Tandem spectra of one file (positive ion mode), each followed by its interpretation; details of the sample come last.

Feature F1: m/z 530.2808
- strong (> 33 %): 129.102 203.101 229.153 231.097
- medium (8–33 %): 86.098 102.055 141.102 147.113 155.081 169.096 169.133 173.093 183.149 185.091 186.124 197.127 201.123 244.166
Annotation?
Ion C23H40N5O9+, likely [M+H]+ of C23H39N5O9; structure open. Likely class: Polypeptides. This scan alone may not settle the call. Retention 3.0 min.
Annotated peaks: 102.055 C4H8NO2+ | 129.102 C6H13N2O+ | 141.102 C7H13N2O+ | 147.113 C6H15N2O2+ | 155.081 C7H11N2O2+ | 169.096 C8H13N2O2+ | 169.133 C9H17N2O+ | 173.093 C7H13N2O3+ | 183.149 C10H19N2O+ | 185.091 C6H11N5O2+• | 186.124 C8H16N3O2+ | 197.127 C8H15N5O+• | 201.123 C9H17N2O3+ | 231.097 C9H15N2O5+ | 244.166 C11H22N3O3+

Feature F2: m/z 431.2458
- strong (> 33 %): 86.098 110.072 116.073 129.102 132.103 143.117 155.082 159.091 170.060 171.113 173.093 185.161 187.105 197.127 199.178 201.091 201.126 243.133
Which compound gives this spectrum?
Fragments with one fitting formula: 155.082 C7H11N2O2+. Formula: undetermined. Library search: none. Retention 3.0 min.

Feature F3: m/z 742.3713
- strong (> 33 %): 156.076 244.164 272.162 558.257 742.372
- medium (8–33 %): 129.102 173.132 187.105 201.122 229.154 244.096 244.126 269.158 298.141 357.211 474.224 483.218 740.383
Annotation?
Fragments with one fitting formula: 173.132 C13H17+, 156.076 C6H10N3O2+, 129.102 C6H13N2O+. Formula: undetermined. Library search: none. Retention 3.0 min.

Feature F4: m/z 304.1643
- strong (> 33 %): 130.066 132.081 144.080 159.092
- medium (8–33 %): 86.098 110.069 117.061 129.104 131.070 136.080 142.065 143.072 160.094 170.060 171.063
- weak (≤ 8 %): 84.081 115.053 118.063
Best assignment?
Tentatively tryptophylvaline, CC(C)C(NC(=O)C(N)Cc1c[nH]c2ccccc12)C(=O)O or a related isomer (C16H21N3O3, [M+H]+). Likely class: Carboxylic acids and derivatives. Retention 3.1 min.
Ranked candidates for C16H21N3O3 [M+H]+: 69% tryptophylvaline, CC(C)C(NC(=O)C(N)Cc1c[nH]c2ccccc12)C(=O)O | 31% other
Annotated peaks: 84.081 C5H10N+ | 115.053 C9H7+ | 132.081 C9H10N+ | 142.065 C10H8N+ | 143.072 C10H9N+• | 144.080 C10H10N+ | 159.092 C10H11N2+ | 170.060 C11H8NO+

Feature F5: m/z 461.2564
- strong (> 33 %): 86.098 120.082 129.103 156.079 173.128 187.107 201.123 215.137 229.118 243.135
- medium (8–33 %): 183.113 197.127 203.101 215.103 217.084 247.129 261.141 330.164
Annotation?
Fragments with one fitting formula: 129.103 C6H13N2O+. Formula: undetermined. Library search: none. Retention 3.1 min.

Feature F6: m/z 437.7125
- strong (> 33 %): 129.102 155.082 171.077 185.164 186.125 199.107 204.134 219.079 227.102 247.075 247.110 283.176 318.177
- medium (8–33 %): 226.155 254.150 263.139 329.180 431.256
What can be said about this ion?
Fragments with one fitting formula: 155.082 C7H11N2O2+. Formula: undetermined. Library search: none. Retention 3.1 min.

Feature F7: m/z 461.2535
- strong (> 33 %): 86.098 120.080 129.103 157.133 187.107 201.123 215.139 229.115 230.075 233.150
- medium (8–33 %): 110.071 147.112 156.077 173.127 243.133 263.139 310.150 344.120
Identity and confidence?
Fragments with one fitting formula: 147.112 C6H15N2O2+, 120.080 C8H10N+. Formula: undetermined. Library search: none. Retention 3.2 min.

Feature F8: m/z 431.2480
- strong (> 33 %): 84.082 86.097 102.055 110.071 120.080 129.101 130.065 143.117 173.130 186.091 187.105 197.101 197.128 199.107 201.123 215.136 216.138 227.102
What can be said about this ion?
Ion C19H35N4O7+, likely [M+H]+ of C19H34N4O7; structure open. This scan alone may not settle the call. Retention 3.2 min.
Annotated peaks: 86.097 C5H12N+ | 102.055 C4H8NO2+ | 110.071 C5H8N3+ | 129.101 C6H13N2O+ | 130.065 C9H8N+ | 143.117 C7H15N2O+ | 186.091 C12H12NO+ | 197.128 C10H17N2O2+ | 199.107 C9H15N2O3+ | 201.123 C9H17N2O3+ | 216.138 C14H18NO+ | 227.102 C10H15N2O4+

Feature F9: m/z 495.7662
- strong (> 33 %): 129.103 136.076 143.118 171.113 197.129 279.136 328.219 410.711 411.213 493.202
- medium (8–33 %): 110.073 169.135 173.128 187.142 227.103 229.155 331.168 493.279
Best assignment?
Fragments with one fitting formula: 173.128 C8H17N2O2+, 143.118 C7H15N2O+, 136.076 C8H10NO+, 129.103 C6H13N2O+. Formula: undetermined. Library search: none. Retention 3.2 min.

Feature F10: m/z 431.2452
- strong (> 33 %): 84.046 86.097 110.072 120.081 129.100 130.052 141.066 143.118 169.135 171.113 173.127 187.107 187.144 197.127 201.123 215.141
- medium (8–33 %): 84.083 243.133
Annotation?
Fragments with one fitting formula: 143.118 C7H15N2O+, 141.066 C6H9N2O2+, 120.081 C8H10N+. Formula: undetermined. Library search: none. Retention 3.2 min.

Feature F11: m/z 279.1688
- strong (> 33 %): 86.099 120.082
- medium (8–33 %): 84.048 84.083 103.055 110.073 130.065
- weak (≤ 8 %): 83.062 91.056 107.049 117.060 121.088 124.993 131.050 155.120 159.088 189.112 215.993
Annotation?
Composition C15H23N2O3+; not identified further. Retention 3.3 min.

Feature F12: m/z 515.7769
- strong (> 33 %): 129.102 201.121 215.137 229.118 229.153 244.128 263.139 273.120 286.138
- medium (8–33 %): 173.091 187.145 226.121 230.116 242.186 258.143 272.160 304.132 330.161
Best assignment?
Fragments with one fitting formula: 173.091 C7H13N2O3+, 129.102 C6H13N2O+. Formula: undetermined. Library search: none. Retention 3.3 min.

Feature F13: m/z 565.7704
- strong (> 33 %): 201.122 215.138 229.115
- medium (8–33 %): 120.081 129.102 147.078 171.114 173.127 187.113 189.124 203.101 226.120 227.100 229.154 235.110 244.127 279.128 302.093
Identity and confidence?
Fragments with one fitting formula: 129.102 C6H13N2O+, 120.081 C8H10N+. Formula: undetermined. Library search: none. Retention 3.3 min.

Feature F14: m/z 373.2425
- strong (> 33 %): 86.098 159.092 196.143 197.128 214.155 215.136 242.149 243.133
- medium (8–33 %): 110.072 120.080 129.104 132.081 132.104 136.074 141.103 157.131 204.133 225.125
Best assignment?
Best ion formula, uncertain: C17H33N4O5+. Retention 3.3 min.
Ranked candidates for C17H32N4O5 [M+H]+: 5% Leu-Gln-Leu, CC(C)CC(N)C(=O)NC(CCC(N)=O)C(=O)NC(CC(C)C)C(=O)O | 5% Gln-Ile-Ile, CCC(C)C(NC(=O)C(NC(=O)C(N)CCC(N)=O)C(C)CC)C(=O)O | 5% Leu-Gln-Ile, CCC(C)C(NC(=O)C(CCC(N)=O)NC(=O)C(N)CC(C)C)C(=O)O | 4% Gln-Ile-Leu, CCC(C)C(NC(=O)C(N)CCC(N)=O)C(=O)NC(CC(C)C)C(=O)O | 81% other
Annotated peaks: 120.080 C8H10N+ | 132.081 C9H10N+ | 136.074 C6H8N4+• | 141.103 C7H13N2O+ | 159.092 C10H11N2+ | 196.143 C10H18N3O+ | 197.128 C10H17N2O2+ | 204.133 C8H18N3O3+ | 214.155 C10H20N3O2+ | 225.125 C14H15N3+• | 242.149 C11H20N3O3+ | 243.133 C11H19N2O4+

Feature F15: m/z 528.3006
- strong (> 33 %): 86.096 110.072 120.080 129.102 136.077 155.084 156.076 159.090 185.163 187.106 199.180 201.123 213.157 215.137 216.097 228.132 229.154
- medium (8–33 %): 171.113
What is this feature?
Best ion formula, uncertain: C24H42N5O8+. This ion alone may not settle the call. Retention 3.4 min.
Annotated peaks: 86.096 C5H12N+ | 110.072 C5H8N3+ | 120.080 C8H10N+ | 129.102 C6H13N2O+ | 171.113 C8H15N2O2+ | 199.180 C11H23N2O+ | 201.123 C9H17N2O3+ | 216.097 C8H14N3O4+ | 229.154 C11H21N2O3+

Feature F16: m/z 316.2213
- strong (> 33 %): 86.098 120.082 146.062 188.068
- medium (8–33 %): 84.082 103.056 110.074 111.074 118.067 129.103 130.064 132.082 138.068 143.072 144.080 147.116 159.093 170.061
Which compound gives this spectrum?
Best ion formula, uncertain: C15H30N3O4+. This scan alone may not settle the call. Some main peaks are unassigned, so the spectrum may be mixed. Retention 3.4 min.

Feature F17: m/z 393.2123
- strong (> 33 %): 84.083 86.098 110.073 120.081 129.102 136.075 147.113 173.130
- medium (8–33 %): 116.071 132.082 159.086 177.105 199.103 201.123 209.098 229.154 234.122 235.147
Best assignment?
Best ion formula, uncertain: C19H29N4O5+. Retention 3.4 min.
Annotated peaks: 116.071 C5H10NO2+ | 120.081 C8H10N+ | 129.102 C6H13N2O+ | 136.075 C8H10NO+ | 147.113 C6H15N2O2+ | 199.103 C4H15N4O5+ | 201.123 C9H17N2O3+ | 229.154 C11H21N2O3+

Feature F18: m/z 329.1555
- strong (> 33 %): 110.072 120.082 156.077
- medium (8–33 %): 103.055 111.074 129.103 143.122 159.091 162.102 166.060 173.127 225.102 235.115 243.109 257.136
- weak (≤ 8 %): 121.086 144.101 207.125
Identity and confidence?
Fragments with one fitting formula: 162.102 C9H12N3+, 156.077 C6H10N3O2+, 129.103 C6H13N2O+, 120.082 C8H10N+, 103.055 C8H7+. Ranked ion formulas (unconfirmed): C12H21N6O5+, score 0.11. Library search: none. Retention 3.4 min.

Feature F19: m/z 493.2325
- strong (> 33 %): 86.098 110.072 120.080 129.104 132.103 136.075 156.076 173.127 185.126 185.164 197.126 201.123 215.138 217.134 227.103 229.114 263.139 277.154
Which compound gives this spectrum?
Fragments with one fitting formula: 120.080 C8H10N+. Formula: undetermined. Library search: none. Retention 3.5 min.

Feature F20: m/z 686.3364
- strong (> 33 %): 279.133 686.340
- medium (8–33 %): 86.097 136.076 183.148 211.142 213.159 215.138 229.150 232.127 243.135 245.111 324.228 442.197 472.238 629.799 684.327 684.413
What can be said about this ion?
Fragments with one fitting formula: 136.076 C8H10NO+, 86.097 C5H12N+. Formula: undetermined. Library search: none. Retention 3.5 min.

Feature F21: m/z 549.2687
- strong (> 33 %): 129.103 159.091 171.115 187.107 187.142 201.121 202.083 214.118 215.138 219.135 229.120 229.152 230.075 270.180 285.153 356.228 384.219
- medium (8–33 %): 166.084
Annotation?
Fragments with one fitting formula: 159.091 C10H11N2+, 129.103 C6H13N2O+. Formula: undetermined. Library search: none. Retention 3.5 min.

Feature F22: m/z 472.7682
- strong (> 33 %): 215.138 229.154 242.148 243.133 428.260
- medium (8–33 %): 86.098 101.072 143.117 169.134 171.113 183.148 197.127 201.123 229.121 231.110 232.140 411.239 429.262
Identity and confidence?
Formula: undetermined. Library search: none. Retention 3.6 min.

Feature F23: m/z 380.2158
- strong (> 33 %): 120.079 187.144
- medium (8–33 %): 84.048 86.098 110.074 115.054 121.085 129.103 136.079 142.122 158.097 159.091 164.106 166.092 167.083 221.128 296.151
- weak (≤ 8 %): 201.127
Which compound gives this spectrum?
Best ion formula, uncertain: C19H30N3O5+. Retention 3.6 min.
Ranked candidates for C19H29N3O5 [M+H]+: 15% Thr-Leu-Phe, CC(C)CC(NC(=O)C(N)C(C)O)C(=O)NC(Cc1ccccc1)C(=O)O | 8% Thr-Ile-Phe, CCC(C)C(NC(=O)C(N)C(C)O)C(=O)NC(Cc1ccccc1)C(=O)O | 8% Leu-Thr-Phe, CC(C)CC(N)C(=O)NC(C(=O)NC(Cc1ccccc1)C(=O)O)C(C)O | 69% other
Annotated peaks: 115.054 C9H7+ | 129.103 C6H13N2O+ | 142.122 C8H16NO+ | 158.097 C11H12N+ | 159.091 C10H11N2+ | 164.106 C10H14NO+ | 187.144 C9H19N2O2+ | 201.127 C14H17O+ | 221.128 C12H17N2O2+

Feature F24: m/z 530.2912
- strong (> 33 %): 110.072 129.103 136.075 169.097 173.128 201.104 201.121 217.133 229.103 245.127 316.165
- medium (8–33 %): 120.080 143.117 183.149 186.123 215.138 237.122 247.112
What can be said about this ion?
Formula: undetermined. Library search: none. Retention 3.6 min.

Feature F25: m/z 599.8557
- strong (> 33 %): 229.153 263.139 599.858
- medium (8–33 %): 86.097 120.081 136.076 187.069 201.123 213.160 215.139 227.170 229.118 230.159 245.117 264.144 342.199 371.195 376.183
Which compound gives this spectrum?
Fragments with one fitting formula: 136.076 C8H10NO+, 120.081 C8H10N+, 86.097 C5H12N+. Formula: undetermined. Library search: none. Retention 3.6 min.

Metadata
Species: Mus musculus
Mass spectrometer: maXis 4G
Material: duodenum
Extract: methanol-water (7:3)
Treatment: glycocholic acid gavage
Data set: Bile acids gavage experiment
Tags: bile acids, mice
Accession: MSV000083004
